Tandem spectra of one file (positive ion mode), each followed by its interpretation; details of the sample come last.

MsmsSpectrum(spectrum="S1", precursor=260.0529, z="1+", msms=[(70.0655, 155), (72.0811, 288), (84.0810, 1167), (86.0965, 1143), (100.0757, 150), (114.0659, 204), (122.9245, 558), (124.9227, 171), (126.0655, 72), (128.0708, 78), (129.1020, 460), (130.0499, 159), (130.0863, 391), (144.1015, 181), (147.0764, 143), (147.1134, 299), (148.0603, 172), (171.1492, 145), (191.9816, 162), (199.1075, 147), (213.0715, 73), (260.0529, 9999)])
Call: Likely N-acetylglucosamine, CC(=O)NC1C(O)OC(CO)C(O)C1O or a close isomer (C8H15NO6, [M+K]+). Class: Organooxygen compounds. Another ion of the same compound would help confirm this. (p = 0.71). tR 0.3 min.
Peaks: 70.0655: C4H8N+ (loss of C4H7KO6) | 72.0811: C4H10N+ (loss of C4H5KO6) | 84.0810: C5H10N+ (loss of C3H5KO6) | 86.0965: C5H12N+ (loss of C3H3KO6) | 100.0757: C5H10NO+ (loss of C3H5KO5) | 128.0708: C6H10NO2+ (loss of C2H5KO4) | 130.0499: C5H8NO3+ (loss of C3H7KO3) | 130.0863: C6H12NO2+ (loss of C2H3KO4) | 148.0603: C5H10NO4+ (loss of C3H5KO2) | 191.9816: C7H5KO4+• | 260.0529: C8H15KNO6+ precursor

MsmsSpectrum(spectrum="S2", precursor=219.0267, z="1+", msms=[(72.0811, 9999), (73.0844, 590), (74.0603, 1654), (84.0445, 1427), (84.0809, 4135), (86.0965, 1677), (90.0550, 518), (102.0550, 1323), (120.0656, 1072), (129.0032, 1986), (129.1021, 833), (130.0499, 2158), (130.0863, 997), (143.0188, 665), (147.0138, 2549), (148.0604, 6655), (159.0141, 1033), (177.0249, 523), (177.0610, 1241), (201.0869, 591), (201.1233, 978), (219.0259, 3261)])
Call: Small ions: 130.0499 C5H8NO3+, 102.0550 C4H8NO2+, 90.0550 C3H8NO2+, 84.0445 C4H6NO+, 74.0603 C3H8NO+. tR 0.3 min.

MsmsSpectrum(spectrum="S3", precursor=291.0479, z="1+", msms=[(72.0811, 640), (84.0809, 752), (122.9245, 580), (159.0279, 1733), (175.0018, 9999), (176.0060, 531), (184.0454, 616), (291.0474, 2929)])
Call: Small ions: 84.0809 C5H10N+, 72.0811 C4H10N+. tR 0.3 min.

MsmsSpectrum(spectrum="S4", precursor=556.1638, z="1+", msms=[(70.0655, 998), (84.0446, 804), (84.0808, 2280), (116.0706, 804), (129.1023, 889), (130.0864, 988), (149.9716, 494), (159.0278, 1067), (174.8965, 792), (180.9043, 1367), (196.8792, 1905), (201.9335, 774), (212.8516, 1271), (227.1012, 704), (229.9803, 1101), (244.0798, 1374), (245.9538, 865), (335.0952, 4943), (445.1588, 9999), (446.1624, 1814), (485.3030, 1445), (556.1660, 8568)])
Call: Small ions: 130.0864 C6H12NO2+, 116.0706 C5H10NO2+, 84.0808 C5H10N+, 84.0446 C4H6NO+, 70.0655 C4H8N+. Possible markers: 84.0808 (lysine or pipecolate immonium). tR 0.3 min.

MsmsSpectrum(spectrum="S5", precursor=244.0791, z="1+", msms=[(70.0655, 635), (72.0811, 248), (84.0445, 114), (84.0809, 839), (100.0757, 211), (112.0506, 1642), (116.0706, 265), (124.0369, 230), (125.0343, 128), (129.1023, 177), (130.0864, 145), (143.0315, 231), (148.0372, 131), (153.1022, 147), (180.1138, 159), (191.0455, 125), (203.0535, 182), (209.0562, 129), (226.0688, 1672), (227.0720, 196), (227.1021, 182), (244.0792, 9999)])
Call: Ion C8H15NNaO6+, likely [M+Na]+ of C8H15NO6; structure open. (p = 0.84). tR 0.3 min.
Structure candidates for C8H15NO6 [M+Na]+, most likely first: 0.25 N-acetylglucosamine, CC(=O)NC1C(O)OC(CO)C(O)C1O | 0.14 CN(C=O)C1C(O)OC(CO)C(O)C1O | 0.09 N-Acetyl-D-Mannosamine, CC(=O)NC(C=O)C(O)C(O)C(O)CO | 0.52 not listed
Peaks: 70.0655: C4H8N+ (loss of C4H7NaO6) | 72.0811: C4H10N+ (loss of C4H5NaO6) | 84.0445: C4H6NO+ (loss of C4H9NaO5) | 84.0809: C5H10N+ (loss of C3H5NaO6) | 100.0757: C5H10NO+ (loss of C3H5NaO5) | 116.0706: C5H10NO2+ (loss of C3H5NaO4) | 124.0369: C4H7NNaO2+ (loss of C4H8O4) | 130.0864: C6H12NO2+ (loss of C2H3NaO4) | 143.0315: C4H8NaO4+ (loss of C4H7NO2) | 203.0535: C6H12NaO6+ (loss of C2H3N) | 226.0688: C8H13NNaO5+ (loss of H2O) | 244.0792: C8H15NNaO6+ precursor

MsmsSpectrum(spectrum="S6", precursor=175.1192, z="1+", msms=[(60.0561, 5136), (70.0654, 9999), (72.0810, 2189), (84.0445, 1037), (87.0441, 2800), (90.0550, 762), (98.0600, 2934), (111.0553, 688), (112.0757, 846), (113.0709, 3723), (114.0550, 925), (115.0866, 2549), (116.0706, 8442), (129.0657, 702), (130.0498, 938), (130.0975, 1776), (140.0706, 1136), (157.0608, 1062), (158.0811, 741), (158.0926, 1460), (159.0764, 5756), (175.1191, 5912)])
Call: [M+H]+ of C6H14N4O2, probably Arginine, NC(N)=NCCCC(N)C(=O)O. (p = 0.89). tR 0.3 min.
Structure candidates for C6H14N4O2 [M+H]+, most likely first: 0.89 Arginine, NC(N)=NCCCC(N)C(=O)O | 0.11 not listed
Peaks: 70.0654: C4H8N+ (loss of C2H7N3O2) | 72.0810: C4H10N+ (loss of C2H5N3O2) | 84.0445: C4H6NO+ (loss of C2H9N3O) | 87.0441: C4H7O2+ (loss of C2H8N4) | 90.0550: C3H8NO2+ (loss of C3H7N3) | 98.0600: C5H8NO+ (loss of CH7N3O) | 111.0553: C5H7N2O+ (loss of CH8N2O) | 113.0709: C5H9N2O+ (loss of CH6N2O) | 114.0550: C5H8NO2+ (loss of CH7N3) | 115.0866: C5H11N2O+ (loss of CH4N2O) | 116.0706: C5H10NO2+ (*CCCC(N)C(=O)O) | 129.0657: C5H9N2O2+ (loss of CH6N2) | 130.0975: C5H12N3O+ (loss of CH3NO) | 158.0926: C6H12N3O2+ (loss of NH3) | 175.1191: C6H15N4O2+ precursor

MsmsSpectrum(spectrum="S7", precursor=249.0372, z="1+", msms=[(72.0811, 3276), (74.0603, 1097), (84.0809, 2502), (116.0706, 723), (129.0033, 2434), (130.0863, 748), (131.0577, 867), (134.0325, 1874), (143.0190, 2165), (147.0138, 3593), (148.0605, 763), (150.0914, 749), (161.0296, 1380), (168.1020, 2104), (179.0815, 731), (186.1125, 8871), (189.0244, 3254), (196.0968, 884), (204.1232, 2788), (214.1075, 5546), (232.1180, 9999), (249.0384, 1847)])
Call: Small ions: 116.0706 C5H10NO2+, 74.0603 C3H8NO+, 72.0811 C4H10N+. tR 0.3 min.

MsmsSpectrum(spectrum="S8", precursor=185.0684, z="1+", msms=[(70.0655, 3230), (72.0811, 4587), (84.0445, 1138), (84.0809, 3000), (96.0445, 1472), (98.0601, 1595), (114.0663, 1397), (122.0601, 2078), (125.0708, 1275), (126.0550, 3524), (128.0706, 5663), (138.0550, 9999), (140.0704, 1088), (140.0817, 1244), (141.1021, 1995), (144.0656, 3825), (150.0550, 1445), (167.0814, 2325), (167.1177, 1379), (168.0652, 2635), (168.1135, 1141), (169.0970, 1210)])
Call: Small ions: 144.0656 C6H10NO3+, 96.0445 C5H6NO+, 84.0445 C4H6NO+, 72.0811 C4H10N+, 70.0655 C4H8N+. Possible markers: 70.0655 (proline immonium). tR 0.3 min.

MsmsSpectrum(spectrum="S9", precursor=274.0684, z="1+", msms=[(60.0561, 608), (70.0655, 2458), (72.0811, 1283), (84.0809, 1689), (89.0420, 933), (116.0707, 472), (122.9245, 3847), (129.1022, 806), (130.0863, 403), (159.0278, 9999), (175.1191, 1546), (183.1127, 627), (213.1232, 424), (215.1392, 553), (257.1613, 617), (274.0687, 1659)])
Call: Small ions: 84.0809 C5H10N+, 72.0811 C4H10N+, 70.0655 C4H8N+. Possible markers: 84.0809 (lysine or pipecolate immonium), 70.0655 (proline immonium). tR 0.3 min.

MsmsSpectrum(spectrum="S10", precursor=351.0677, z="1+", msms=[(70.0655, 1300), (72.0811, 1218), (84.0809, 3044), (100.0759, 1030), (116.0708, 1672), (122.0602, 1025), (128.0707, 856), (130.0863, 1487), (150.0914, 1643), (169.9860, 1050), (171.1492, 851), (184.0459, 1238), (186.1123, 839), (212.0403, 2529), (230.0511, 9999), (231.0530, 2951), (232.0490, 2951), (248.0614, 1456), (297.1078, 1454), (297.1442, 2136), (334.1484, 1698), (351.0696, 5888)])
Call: Small ions: 122.0602 C7H8NO+, 116.0708 C5H10NO2+, 100.0759 C5H10NO+, 84.0809 C5H10N+, 72.0811 C4H10N+, 70.0655 C4H8N+. Possible markers: 84.0809 (lysine or pipecolate immonium). tR 0.3 min.

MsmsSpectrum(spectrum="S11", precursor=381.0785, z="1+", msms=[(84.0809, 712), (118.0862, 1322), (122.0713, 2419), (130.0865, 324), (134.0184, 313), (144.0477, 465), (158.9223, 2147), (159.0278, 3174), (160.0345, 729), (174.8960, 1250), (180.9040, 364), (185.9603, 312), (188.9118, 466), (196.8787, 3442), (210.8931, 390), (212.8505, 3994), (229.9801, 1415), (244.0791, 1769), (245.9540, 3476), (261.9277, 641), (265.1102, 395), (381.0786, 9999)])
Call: Small ions: 130.0865 C6H12NO2+, 122.0713 C6H8N3+, 118.0862 C5H12NO2+, 84.0809 C5H10N+. Possible markers: 84.0809 (lysine or pipecolate immonium). tR 0.3 min.

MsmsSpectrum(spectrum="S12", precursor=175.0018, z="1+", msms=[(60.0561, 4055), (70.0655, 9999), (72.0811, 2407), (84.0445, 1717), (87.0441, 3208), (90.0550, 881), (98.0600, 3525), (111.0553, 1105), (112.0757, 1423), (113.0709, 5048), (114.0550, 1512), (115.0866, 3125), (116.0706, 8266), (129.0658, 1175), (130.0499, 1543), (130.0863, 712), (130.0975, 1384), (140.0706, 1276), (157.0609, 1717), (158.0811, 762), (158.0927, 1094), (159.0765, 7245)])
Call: No confident match or formula. tR 0.3 min.

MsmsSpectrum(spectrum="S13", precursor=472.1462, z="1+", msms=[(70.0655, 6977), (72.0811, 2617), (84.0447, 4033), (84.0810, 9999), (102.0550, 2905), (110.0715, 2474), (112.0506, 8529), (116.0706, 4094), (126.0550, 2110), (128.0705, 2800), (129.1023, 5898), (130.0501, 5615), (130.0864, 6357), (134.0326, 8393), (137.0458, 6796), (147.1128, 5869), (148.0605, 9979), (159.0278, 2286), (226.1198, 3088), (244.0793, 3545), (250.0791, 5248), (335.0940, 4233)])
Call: Small ions: 147.1128 C6H15N2O2+, 130.0864 C6H12NO2+, 130.0501 C5H8NO3+, 116.0706 C5H10NO2+, 102.0550 C4H8NO2+, 84.0810 C5H10N+, 84.0447 C4H6NO+, 72.0811 C4H10N+, 70.0655 C4H8N+. Possible markers: 84.0810 (lysine or pipecolate immonium), 84.0447 (glutamate or glutamine fragment), 70.0655 (proline immonium). Formula candidates: C21H22N5O8+ (score 0.09, explains 95%). tR 0.3 min.

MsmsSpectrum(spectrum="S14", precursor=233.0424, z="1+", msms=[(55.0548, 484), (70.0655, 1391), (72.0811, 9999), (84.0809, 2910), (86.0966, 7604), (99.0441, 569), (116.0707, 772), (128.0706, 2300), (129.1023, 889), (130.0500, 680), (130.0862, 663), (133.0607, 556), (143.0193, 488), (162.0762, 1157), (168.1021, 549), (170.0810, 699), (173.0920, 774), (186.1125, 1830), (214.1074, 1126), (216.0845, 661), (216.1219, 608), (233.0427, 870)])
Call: Small ions: 130.0500 C5H8NO3+, 116.0707 C5H10NO2+, 84.0809 C5H10N+, 72.0811 C4H10N+, 70.0655 C4H8N+. Possible markers: 84.0809 (lysine or pipecolate immonium). tR 0.3 min.

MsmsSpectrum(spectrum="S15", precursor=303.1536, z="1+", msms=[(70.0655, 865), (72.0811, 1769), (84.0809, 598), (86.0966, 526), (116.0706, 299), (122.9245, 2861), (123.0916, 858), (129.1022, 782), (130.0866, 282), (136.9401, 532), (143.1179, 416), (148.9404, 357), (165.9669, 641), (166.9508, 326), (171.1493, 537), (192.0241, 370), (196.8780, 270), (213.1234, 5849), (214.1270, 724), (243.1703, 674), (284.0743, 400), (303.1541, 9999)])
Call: Small ions: 123.0916 C7H11N2+, 116.0706 C5H10NO2+, 86.0966 C5H12N+, 84.0809 C5H10N+, 72.0811 C4H10N+, 70.0655 C4H8N+. tR 0.3 min.

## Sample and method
Organism or sample type: Mus musculus
Acquired on: Q Exactive
Study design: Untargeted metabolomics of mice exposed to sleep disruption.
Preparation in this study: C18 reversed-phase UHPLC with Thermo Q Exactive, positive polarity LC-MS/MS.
Treatment: sleep disruption (group not specified)
Strain: C57BL/6N
Method: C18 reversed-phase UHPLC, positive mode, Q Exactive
Data set: ONR MouseStudy
